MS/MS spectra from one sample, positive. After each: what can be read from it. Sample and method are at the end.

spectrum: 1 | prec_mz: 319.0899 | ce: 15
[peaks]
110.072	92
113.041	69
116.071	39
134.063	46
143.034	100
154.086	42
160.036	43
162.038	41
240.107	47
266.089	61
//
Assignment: Low-mass fragments fit 116.071 C5H10NO2+. Elutes at 1.8 min.

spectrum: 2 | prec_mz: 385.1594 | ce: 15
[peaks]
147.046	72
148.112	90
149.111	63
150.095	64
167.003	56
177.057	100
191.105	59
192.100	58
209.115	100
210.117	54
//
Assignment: Ion formula probably C17H25N2O8+. Another ion of the same compound would help confirm this. Confidence 0.73. Elutes at 2.0 min.

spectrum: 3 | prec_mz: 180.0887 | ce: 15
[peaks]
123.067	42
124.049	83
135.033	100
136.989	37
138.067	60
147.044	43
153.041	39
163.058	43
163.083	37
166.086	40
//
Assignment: Ion formula probably C7H10N5O+. This scan alone may not settle the call. Much of the strong signal is not assigned to this ion. Elutes at 1.3 min.

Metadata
Mass spectrometer: Waters SYNAPT G2-S
